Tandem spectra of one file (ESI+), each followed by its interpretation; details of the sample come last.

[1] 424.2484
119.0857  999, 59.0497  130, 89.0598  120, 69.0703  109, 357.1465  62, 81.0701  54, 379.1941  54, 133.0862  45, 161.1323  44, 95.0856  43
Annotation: Tentative composition C26H34NO4+. Another ion of the same compound would help confirm this. Confidence 0.74. It comes off at 4.0 min.
Peak assignments: m/z 59.0497 C3H7O+ | m/z 69.0703 C5H9+ | m/z 81.0701 C6H9+ | m/z 95.0856 C7H11+ | m/z 119.0857 C9H11+ | m/z 161.1323 C12H17+

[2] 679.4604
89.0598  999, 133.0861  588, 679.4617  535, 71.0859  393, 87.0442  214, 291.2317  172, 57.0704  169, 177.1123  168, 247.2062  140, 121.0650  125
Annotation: [M+Na]+ of C33H68O12; a weak lead is CCCCCCCCCCCOCCOCCOCCOCCOCCOCCOCCOCCOCCOCCOCCO or something close to it. Class: Organooxygen compounds. Another ion of the same compound would help confirm this. Confidence 0.55. It comes off at 4.6 min.
Peak assignments: m/z 57.0704 C4H9+ | m/z 71.0859 C5H11+ | m/z 87.0442 C4H7O2+ | m/z 89.0598 C4H9O2+ | m/z 121.0650 C8H9O+ | m/z 133.0861 C6H13O3+ | m/z 177.1123 C8H17O4+ | m/z 247.2062 C17H27O+ | m/z 291.2317 C19H31O2+ | m/z 679.4617 precursor

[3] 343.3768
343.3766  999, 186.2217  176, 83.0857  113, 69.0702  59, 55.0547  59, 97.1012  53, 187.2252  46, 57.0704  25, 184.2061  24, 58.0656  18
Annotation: Fragments with one fitting formula: 97.1012 C7H13+, 83.0857 C6H11+, 69.0702 C5H9+, 58.0656 C3H8N+, 57.0704 C4H9+, 55.0547 C4H7+. It comes off at 4.1 min.

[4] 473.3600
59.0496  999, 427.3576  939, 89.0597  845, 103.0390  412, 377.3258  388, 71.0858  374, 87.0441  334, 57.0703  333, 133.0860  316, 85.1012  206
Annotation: Fragments with one fitting formula: 133.0860 C6H13O3+, 103.0390 C4H7O3+, 89.0597 C4H9O2+, 87.0441 C4H7O2+, 85.1012 C6H13+, 71.0858 C5H11+, 59.0496 C3H7O+, 57.0703 C4H9+. Commonly read as 133.0860 (polyethylene glycol unit), 89.0597 (polyethylene glycol unit), though other structures fit. It comes off at 4.8 min.

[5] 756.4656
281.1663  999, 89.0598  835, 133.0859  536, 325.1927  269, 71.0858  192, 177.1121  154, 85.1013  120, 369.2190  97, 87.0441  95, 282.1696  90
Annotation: Candidate ion formulas, none certain: C36H71NO13P+ (score 0.22, explains 100%). Fragments with one fitting formula: 133.0859 C6H13O3+, 89.0598 C4H9O2+, 87.0441 C4H7O2+, 85.1013 C6H13+, 71.0858 C5H11+. Commonly read as 133.0859 (polyethylene glycol unit), 89.0598 (polyethylene glycol unit), though other structures fit. It comes off at 4.8 min.

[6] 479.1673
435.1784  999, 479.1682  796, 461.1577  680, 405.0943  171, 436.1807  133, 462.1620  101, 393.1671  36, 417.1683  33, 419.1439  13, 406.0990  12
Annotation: Likely Lobaric Acid, CCCCCc1c2c(cc(O)c1C(=O)O)OC(=O)c1c(cc(OC)cc1C(=O)CCCC)O2 or a close isomer (C25H28O8, [M+Na]+). Confidence 0.70. It comes off at 4.7 min.
Peak assignments: m/z 405.0943 C21H18NaO7+ (loss of C4H10O) | m/z 435.1784 C24H28NaO6+ (loss of CO2) | m/z 461.1577 C25H26NaO7+ (loss of H2O) | m/z 479.1682 precursor
Structure candidates for C25H28O8 [M+Na]+, most likely first: Lobaric Acid, CCCCCc1c2c(cc(O)c1C(=O)O)OC(=O)c1c(cc(OC)cc1C(=O)CCCC)O2 0.43 | CCCCCc1c2c(cc(O)c1C(=O)O)OC(=O)c1c(CC(=O)CCC)cc(OC)cc1O2 0.10 | something else 0.47

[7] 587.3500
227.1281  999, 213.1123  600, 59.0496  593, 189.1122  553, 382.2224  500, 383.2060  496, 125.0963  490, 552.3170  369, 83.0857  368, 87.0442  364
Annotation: Fragments with one fitting formula: 125.0963 C8H13O+, 87.0442 C4H7O2+, 83.0857 C6H11+, 59.0496 C3H7O+. It comes off at 3.9 min.

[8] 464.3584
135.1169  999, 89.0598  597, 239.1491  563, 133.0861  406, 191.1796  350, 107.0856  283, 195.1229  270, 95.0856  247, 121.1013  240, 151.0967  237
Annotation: Tentative composition C24H50NO7+. Another ion of the same compound would help confirm this. Confidence 0.67. It comes off at 3.9 min.
Peak assignments: m/z 95.0856 C7H11+ | m/z 107.0856 C8H11+ | m/z 121.1013 C9H13+ | m/z 135.1169 C10H15+ | m/z 151.0967 C6H15O4+ | m/z 191.1796 C14H23+ | m/z 195.1229 C8H19O5+ | m/z 239.1491 C10H23O6+

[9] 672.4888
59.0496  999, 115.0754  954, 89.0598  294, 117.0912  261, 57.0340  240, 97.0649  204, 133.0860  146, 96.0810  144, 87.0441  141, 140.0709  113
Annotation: C33H70NO12+; most likely C33H66O12 as [M+NH4]+. No structure assigned. Confidence 0.77. It comes off at 4.1 min.
Peak assignments: m/z 57.0340 C3H5O+ | m/z 59.0496 C3H7O+ | m/z 87.0441 C4H7O2+ | m/z 89.0598 C4H9O2+ | m/z 97.0649 C6H9O+ | m/z 115.0754 C6H11O2+ | m/z 117.0912 C6H13O2+ | m/z 133.0860 C6H13O3+
Structure candidates, most likely first: CC(O)COC(C)COC(C)COC(C)COC(C)COC(C)COC(C)COC(C)COC(C)COC(C)COCC1CO1 as [M+NH4]+ (in silico) 0.11 | CC(O)COC(C)COC(C)COCCN(CCOCC(C)OCC(C)OCC(C)O)CCOC(C)COC(C)COC(C)CO as [M+H]+ 0.04 | something else 0.85

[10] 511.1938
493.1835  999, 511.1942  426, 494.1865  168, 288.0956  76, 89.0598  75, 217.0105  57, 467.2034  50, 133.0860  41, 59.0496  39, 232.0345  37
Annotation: Tentative composition C26H32NaO9+. Confidence 0.79. It comes off at 4.2 min.
Peak assignments: m/z 89.0598 C4H9O2+ | m/z 133.0860 C6H13O3+ | m/z 217.0105 C9H6NaO5+ | m/z 467.2034 C25H32NaO7+ (loss of CO2) | m/z 493.1835 C26H30NaO8+ (loss of H2O) | m/z 511.1942 precursor

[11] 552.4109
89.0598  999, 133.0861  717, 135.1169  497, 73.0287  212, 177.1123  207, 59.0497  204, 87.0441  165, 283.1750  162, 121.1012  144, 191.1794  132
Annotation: Tentative composition C28H58NO9+. Confidence 0.64. It comes off at 3.9 min.
Peak assignments: m/z 59.0497 C3H7O+ | m/z 73.0287 C3H5O2+ | m/z 87.0441 C4H7O2+ | m/z 89.0598 C4H9O2+ | m/z 121.1012 C9H13+ | m/z 133.0861 C6H13O3+ | m/z 135.1169 C10H15+ | m/z 177.1123 C8H17O4+ | m/z 191.1794 C14H23+ | m/z 283.1750 C12H27O7+

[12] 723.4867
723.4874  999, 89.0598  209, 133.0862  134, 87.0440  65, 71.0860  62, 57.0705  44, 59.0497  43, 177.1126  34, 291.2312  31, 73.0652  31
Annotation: C35H72NaO13+; most likely C35H72O13 as [M+Na]+. No structure assigned. Class: Organooxygen compounds. Another ion of the same compound would help confirm this. Confidence 0.86. It comes off at 4.6 min.
Peak assignments: m/z 57.0705 C4H9+ | m/z 59.0497 C3H7O+ | m/z 71.0860 C5H11+ | m/z 73.0652 C4H9O+ | m/z 87.0440 C4H7O2+ | m/z 89.0598 C4H9O2+ | m/z 133.0862 C6H13O3+ | m/z 177.1126 C8H17O4+ | m/z 291.2312 C19H31O2+ | m/z 723.4874 precursor

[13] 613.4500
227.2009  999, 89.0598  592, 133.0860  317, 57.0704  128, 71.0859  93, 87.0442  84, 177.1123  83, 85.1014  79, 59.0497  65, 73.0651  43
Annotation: [M+H]+ of C31H64O11; a weak lead is CCCCCCCCCCCOCCOCCOCCOCCOCCOCCOCCOCCOCCOCCO or something close to it. Confidence 0.55. It comes off at 4.6 min.
Peak assignments: m/z 57.0704 C4H9+ | m/z 59.0497 C3H7O+ | m/z 71.0859 C5H11+ | m/z 73.0651 C4H9O+ | m/z 85.1014 C6H13+ | m/z 87.0442 C4H7O2+ | m/z 89.0598 C4H9O2+ | m/z 133.0860 C6H13O3+ | m/z 177.1123 C8H17O4+ | m/z 227.2009 C14H27O2+
Structure candidates for C31H64O11 [M+H]+, most likely first: CCCCCCCCCCCOCCOCCOCCOCCOCCOCCOCCOCCOCCOCCO 0.55 | something else 0.45

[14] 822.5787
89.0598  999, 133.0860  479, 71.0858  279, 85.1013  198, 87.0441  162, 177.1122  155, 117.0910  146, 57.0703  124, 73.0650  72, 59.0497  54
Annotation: C39H84NO16+; most likely C39H80O16 as [M+NH4]+. No structure assigned. Confidence 0.74. It comes off at 4.1 min.
Peak assignments: m/z 57.0703 C4H9+ | m/z 59.0497 C3H7O+ | m/z 71.0858 C5H11+ | m/z 73.0650 C4H9O+ | m/z 85.1013 C6H13+ | m/z 87.0441 C4H7O2+ | m/z 89.0598 C4H9O2+ | m/z 117.0910 C6H13O2+ | m/z 133.0860 C6H13O3+ | m/z 177.1122 C8H17O4+
Structure candidates for C39H80O16 [M+NH4]+, most likely first: CCCCCCCCCOCCOCCOCCOCCOCCOCCOCCOCCOCCOCCOCCOCCOCCOCCOCCO 0.34 | CCCCCCC(C)COCCOCCOCCOCCOCCOCCOCCOCCOCCOCCOCCOCCOCCOCCOCCO (in silico) 0.03 | something else 0.63

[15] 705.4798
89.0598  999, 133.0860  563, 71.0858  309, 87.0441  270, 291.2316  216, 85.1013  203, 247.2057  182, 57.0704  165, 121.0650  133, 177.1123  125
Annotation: [M+H]+ of C37H68O12; a weak lead is CCCCCCCCCc1ccc(OCCOCCOCCOCCOCCOCCOCCOCCOCCOCCOCCO)cc1 or something close to it. Class: Phenol ethers. Confidence 0.52. It comes off at 4.7 min.
Peak assignments: m/z 57.0704 C4H9+ | m/z 71.0858 C5H11+ | m/z 85.1013 C6H13+ | m/z 87.0441 C4H7O2+ | m/z 89.0598 C4H9O2+ | m/z 121.0650 C8H9O+ | m/z 133.0860 C6H13O3+ | m/z 177.1123 C8H17O4+ | m/z 247.2057 C17H27O+ | m/z 291.2316 C19H31O2+
Structure candidates for C37H68O12 [M+H]+, most likely first: CCCCCCCCCc1ccc(OCCOCCOCCOCCOCCOCCOCCOCCOCCOCCOCCO)cc1 0.38 | CCCCCCC(C)(C)c1ccc(OCCOCCOCCOCCOCCOCCOCCOCCOCCOCCOCCO)cc1 0.04 | CCC(C)CCC(CC)c1ccc(OCCOCCOCCOCCOCCOCCOCCOCCOCCOCCOCCO)cc1 0.03 | something else 0.55

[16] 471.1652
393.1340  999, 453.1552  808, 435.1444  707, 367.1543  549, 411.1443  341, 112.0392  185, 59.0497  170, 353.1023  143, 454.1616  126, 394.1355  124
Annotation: [M+H]+ of C25H26O9; a weak lead is Oxolobaric acid, CCCCCc1c2c(cc(O)c1C(=O)O)OC(=O)c1c(cc(OC)cc1C(=O)CCC(C)=O)O2 or something close to it. Confidence 0.65. It comes off at 4.0 min.
Peak assignments: m/z 59.0497 C3H7O+ | m/z 353.1023 C20H17O6+ | m/z 367.1543 C22H23O5+ | m/z 393.1340 C23H21O6+ (loss of C2H6O3) | m/z 411.1443 C23H23O7+ (loss of C2H4O2) | m/z 435.1444 C25H23O7+ (loss of 2 H2O) | m/z 453.1552 C25H25O8+ (loss of H2O) | m/z 454.1616 C25H26O8+•

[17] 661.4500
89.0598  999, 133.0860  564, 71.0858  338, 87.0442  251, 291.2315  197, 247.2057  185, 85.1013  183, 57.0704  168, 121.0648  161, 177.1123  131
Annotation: [M+H]+ of C35H64O11; a weak lead is CCCCCCCCCc1ccc(OCCOCCOCCOCCOCCOCCOCCOCCOCCOCCO)cc1 or something close to it. Class: Phenol ethers. Confidence 0.52. It comes off at 4.7 min.
Peak assignments: m/z 57.0704 C4H9+ | m/z 71.0858 C5H11+ | m/z 85.1013 C6H13+ | m/z 87.0442 C4H7O2+ | m/z 89.0598 C4H9O2+ | m/z 121.0648 C8H9O+ | m/z 133.0860 C6H13O3+ | m/z 177.1123 C8H17O4+ | m/z 247.2057 C17H27O+ | m/z 291.2315 C19H31O2+
Structure candidates for C35H64O11 [M+H]+, most likely first: CCCCCCCCCc1ccc(OCCOCCOCCOCCOCCOCCOCCOCCOCCOCCO)cc1 0.33 | CC(C)CC(C)CC(C)c1ccc(OCCOCCOCCOCCOCCOCCOCCOCCOCCOCCO)cc1 0.08 | CC(C)C(C)CC(C)(C)c1ccc(OCCOCCOCCOCCOCCOCCOCCOCCOCCOCCO)cc1 0.06 | CCCCCCC(C)(C)c1ccc(OCCOCCOCCOCCOCCOCCOCCOCCOCCOCCO)cc1 0.04 | CCCCCCCCCc1ccccc1OCCOCCOCCOCCOCCOCCOCCOCCOCCOCCO 0.03 | something else 0.46

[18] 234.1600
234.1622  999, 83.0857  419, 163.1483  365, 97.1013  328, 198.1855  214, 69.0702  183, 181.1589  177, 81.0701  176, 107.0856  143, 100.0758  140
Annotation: Candidate ion formulas, none certain: C13H20N3O+ (score 0.42, explains 89%). Fragments with one fitting formula: 163.1483 C12H19+, 107.0856 C8H11+, 100.0758 C5H10NO+, 97.1013 C7H13+, 83.0857 C6H11+, 81.0701 C6H9+, 69.0702 C5H9+. It comes off at 4.0 min.

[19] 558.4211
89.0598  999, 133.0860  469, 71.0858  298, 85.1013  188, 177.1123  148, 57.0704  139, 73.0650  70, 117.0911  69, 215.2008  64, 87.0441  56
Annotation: [M+NH4]+ of C27H56O10; best candidate, uncertain: CCCCCCCCCOCCOCCOCCOCCOCCOCCOCCOCCOCCO. Class: Organooxygen compounds. Confidence 0.54. It comes off at 4.1 min.
Peak assignments: m/z 57.0704 C4H9+ | m/z 71.0858 C5H11+ | m/z 73.0650 C4H9O+ | m/z 85.1013 C6H13+ | m/z 87.0441 C4H7O2+ | m/z 89.0598 C4H9O2+ | m/z 117.0911 C6H13O2+ | m/z 133.0860 C6H13O3+ | m/z 177.1123 C8H17O4+ | m/z 215.2008 C13H27O2+
Structure candidates for C27H56O10 [M+NH4]+, most likely first: CCCCCCCCCOCCOCCOCCOCCOCCOCCOCCOCCOCCO 0.54 | something else 0.46

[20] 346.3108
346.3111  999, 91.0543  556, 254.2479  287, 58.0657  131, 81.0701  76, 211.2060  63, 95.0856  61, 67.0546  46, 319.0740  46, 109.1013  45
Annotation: [M]+ of C23H40NO; a weak lead is CC(=O)CCCCCCCCCCCC[N+](C)(C)Cc1ccccc1 or something close to it. Class: Benzene and substituted derivatives. Confidence 0.68. It comes off at 4.0 min.
Peak assignments: m/z 58.0657 C3H8N+ | m/z 67.0546 C5H7+ | m/z 81.0701 C6H9+ | m/z 91.0543 C7H7+ | m/z 95.0856 C7H11+ | m/z 109.1013 C8H13+ | m/z 211.2060 C14H27O+ | m/z 254.2479 C16H32NO+ (loss of C7H8) | m/z 346.3111 precursor
Structure candidates for C23H40NO [M]+, most likely first: CC(=O)CCCCCCCCCCCC[N+](C)(C)Cc1ccccc1 0.68 | something else 0.32

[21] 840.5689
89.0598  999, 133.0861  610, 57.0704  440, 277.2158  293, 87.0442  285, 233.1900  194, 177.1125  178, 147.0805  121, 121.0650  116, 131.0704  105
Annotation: C42H82NO15+; most likely C42H78O15 as [M+NH4]+. No structure assigned. Confidence 0.72. It comes off at 4.4 min.
Peak assignments: m/z 57.0704 C4H9+ | m/z 87.0442 C4H7O2+ | m/z 89.0598 C4H9O2+ | m/z 121.0650 C8H9O+ | m/z 131.0704 C6H11O3+ | m/z 133.0861 C6H13O3+ | m/z 147.0805 C10H11O+ | m/z 177.1125 C8H17O4+ | m/z 233.1900 C16H25O+ | m/z 277.2158 C18H29O2+
Structure candidates for C42H78O15 [M+NH4]+, most likely first: Triton X-100.14, CC(C)(C)CC(C)(C)c1ccc(OCCOCCOCCOCCOCCOCCOCCOCCOCCOCCOCCOCCOCCOCCO)cc1 0.30 | CCCCCCCCc1ccc(OCCOCCOCCOCCOCCOCCOCCOCCOCCOCCOCCOCCOCCOCCO)cc1 0.15 | something else 0.55

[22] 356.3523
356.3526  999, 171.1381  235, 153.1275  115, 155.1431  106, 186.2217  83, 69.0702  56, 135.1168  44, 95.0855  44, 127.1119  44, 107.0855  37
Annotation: Candidate ion formulas, none certain: C22H46NO2+ (score 0.89, explains 100%). The first would be C22H45NO2 as [M+H]+. If C22H46NO2+: fragments: 186.2217 C12H28N+, 171.1381 C10H19O2+, 155.1431 C10H19O+, 153.1275 C10H17O+, 135.1168 C10H15+, 127.1119 C8H15O+, 107.0855 C8H11+, 95.0855 C7H11+, 69.0702 C5H9+. It comes off at 4.1 min.

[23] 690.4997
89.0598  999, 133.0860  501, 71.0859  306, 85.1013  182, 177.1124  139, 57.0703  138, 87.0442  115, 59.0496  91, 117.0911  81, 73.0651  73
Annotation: [M+NH4]+ of C33H68O13; best candidate, uncertain: CCCCCCCCCOCCOCCOCCOCCOCCOCCOCCOCCOCCOCCOCCOCCO. Class: Organooxygen compounds. Confidence 0.53. It comes off at 4.1 min.
Peak assignments: m/z 57.0703 C4H9+ | m/z 59.0496 C3H7O+ | m/z 71.0859 C5H11+ | m/z 73.0651 C4H9O+ | m/z 85.1013 C6H13+ | m/z 87.0442 C4H7O2+ | m/z 89.0598 C4H9O2+ | m/z 117.0911 C6H13O2+ | m/z 133.0860 C6H13O3+ | m/z 177.1124 C8H17O4+
Structure candidates for C33H68O13 [M+NH4]+, most likely first: CCCCCCCCCOCCOCCOCCOCCOCCOCCOCCOCCOCCOCCOCCOCCO 0.53 | something else 0.47

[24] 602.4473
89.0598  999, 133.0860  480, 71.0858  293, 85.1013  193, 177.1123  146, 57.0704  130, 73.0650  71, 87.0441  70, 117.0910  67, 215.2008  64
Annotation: [M+NH4]+ of C29H60O11; best candidate, uncertain: CCCCCCCCCOCCOCCOCCOCCOCCOCCOCCOCCOCCOCCO. Class: Organooxygen compounds. Confidence 0.60. It comes off at 4.1 min.
Peak assignments: m/z 57.0704 C4H9+ | m/z 71.0858 C5H11+ | m/z 73.0650 C4H9O+ | m/z 85.1013 C6H13+ | m/z 87.0441 C4H7O2+ | m/z 89.0598 C4H9O2+ | m/z 117.0910 C6H13O2+ | m/z 133.0860 C6H13O3+ | m/z 177.1123 C8H17O4+ | m/z 215.2008 C13H27O2+
Structure candidates for C29H60O11 [M+NH4]+, most likely first: CCCCCCCCCOCCOCCOCCOCCOCCOCCOCCOCCOCCOCCO 0.60 | something else 0.40

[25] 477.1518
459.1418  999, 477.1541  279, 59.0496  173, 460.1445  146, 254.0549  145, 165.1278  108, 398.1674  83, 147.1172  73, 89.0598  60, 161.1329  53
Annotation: C25H26NaO8+; most likely C25H26O8 as [M+Na]+. No structure assigned. Confidence 0.71. It comes off at 4.2 min.
Peak assignments: m/z 59.0496 C3H7O+ | m/z 89.0598 C4H9O2+ | m/z 147.1172 C11H15+ | m/z 161.1329 C12H17+ | m/z 165.1278 C11H17O+ | m/z 254.0549 C13H11NaO4+• | m/z 459.1418 C25H24NaO7+ (loss of H2O) | m/z 477.1541 precursor

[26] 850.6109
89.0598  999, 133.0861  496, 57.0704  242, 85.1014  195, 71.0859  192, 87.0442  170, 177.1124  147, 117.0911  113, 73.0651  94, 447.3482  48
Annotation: [M+NH4]+ of C41H84O16; a weak lead is CCCCCCCCCCCOCCOCCOCCOCCOCCOCCOCCOCCOCCOCCOCCOCCOCCOCCOCCO or something close to it. Class: Organooxygen compounds. Confidence 0.52. It comes off at 4.6 min.
Peak assignments: m/z 57.0704 C4H9+ | m/z 71.0859 C5H11+ | m/z 73.0651 C4H9O+ | m/z 85.1014 C6H13+ | m/z 87.0442 C4H7O2+ | m/z 89.0598 C4H9O2+ | m/z 117.0911 C6H13O2+ | m/z 133.0861 C6H13O3+ | m/z 177.1124 C8H17O4+ | m/z 447.3482 C28H47O4+
Structure candidates for C41H84O16 [M+NH4]+, most likely first: CCCCCCCCCCCOCCOCCOCCOCCOCCOCCOCCOCCOCCOCCOCCOCCOCCOCCOCCO 0.40 | something else 0.60

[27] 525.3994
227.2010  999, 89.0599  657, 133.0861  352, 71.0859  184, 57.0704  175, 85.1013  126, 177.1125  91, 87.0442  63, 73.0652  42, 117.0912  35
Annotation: Tentative composition C27H57O9+. Class: Organooxygen compounds. Confidence 0.76. It comes off at 4.7 min.
Peak assignments: m/z 57.0704 C4H9+ | m/z 71.0859 C5H11+ | m/z 73.0652 C4H9O+ | m/z 85.1013 C6H13+ | m/z 87.0442 C4H7O2+ | m/z 89.0599 C4H9O2+ | m/z 133.0861 C6H13O3+ | m/z 177.1125 C8H17O4+ | m/z 227.2010 C14H27O2+

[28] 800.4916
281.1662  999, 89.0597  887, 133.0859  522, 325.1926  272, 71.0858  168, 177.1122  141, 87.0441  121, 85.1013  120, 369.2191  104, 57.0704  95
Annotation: Fragments with one fitting formula: 133.0859 C6H13O3+, 89.0597 C4H9O2+, 87.0441 C4H7O2+, 85.1013 C6H13+, 71.0858 C5H11+, 57.0704 C4H9+. Commonly read as 133.0859 (polyethylene glycol unit), 89.0597 (polyethylene glycol unit), though other structures fit. It comes off at 4.8 min.

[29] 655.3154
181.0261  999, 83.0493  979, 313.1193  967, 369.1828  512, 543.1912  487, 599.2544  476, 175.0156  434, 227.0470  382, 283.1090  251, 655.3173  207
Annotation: Tentative composition C33H53O9P2+. Confidence 0.66. It comes off at 4.9 min.
Peak assignments: m/z 83.0493 C5H7O+ | m/z 175.0156 C6H8O4P+ | m/z 181.0261 C5H10O5P+ | m/z 227.0470 C10H12O4P+ | m/z 283.1090 C14H20O4P+ | m/z 313.1193 C15H22O5P+ | m/z 369.1828 C19H30O5P+ | m/z 543.1912 C25H37O9P2+ | m/z 599.2544 C29H45O9P2+ (loss of C4H8) | m/z 655.3173 precursor
Structure candidates for C33H52O9P2 [M+H]+, most likely first: CC(C)(C)c1ccc(OP(=O)(O)OCC2(CO)COP(=O)(Oc3ccc(C(C)(C)C)cc3C(C)(C)C)OC2)c(C(C)(C)C)c1 (in silico) 0.13 | something else 0.87

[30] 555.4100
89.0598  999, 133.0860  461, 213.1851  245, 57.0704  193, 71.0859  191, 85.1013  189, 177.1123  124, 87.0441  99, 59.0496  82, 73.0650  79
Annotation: [M+H]+ of C28H58O10; a weak lead is CCCCCCCCCCOCCOCCOCCOCCOCCOCCOCCOCCOCCO or something close to it. Class: Organooxygen compounds. Confidence 0.51. It comes off at 4.4 min.
Peak assignments: m/z 57.0704 C4H9+ | m/z 59.0496 C3H7O+ | m/z 71.0859 C5H11+ | m/z 73.0650 C4H9O+ | m/z 85.1013 C6H13+ | m/z 87.0441 C4H7O2+ | m/z 89.0598 C4H9O2+ | m/z 133.0860 C6H13O3+ | m/z 177.1123 C8H17O4+ | m/z 213.1851 C13H25O2+
Structure candidates for C28H58O10 [M+H]+, most likely first: CCCCCCCCCCOCCOCCOCCOCCOCCOCCOCCOCCOCCO 0.51 | CC(C)CCCCCCCOCCOCCOCCOCCOCCOCCOCCOCCOCCO 0.06 | something else 0.43

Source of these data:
Source given for the study: environmental samples
Acquired on: Q Exactive
Preparation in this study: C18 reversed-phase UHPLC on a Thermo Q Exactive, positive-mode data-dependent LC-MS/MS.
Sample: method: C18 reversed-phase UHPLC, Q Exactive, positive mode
Study: EMP 500 Metabolomics
Keywords: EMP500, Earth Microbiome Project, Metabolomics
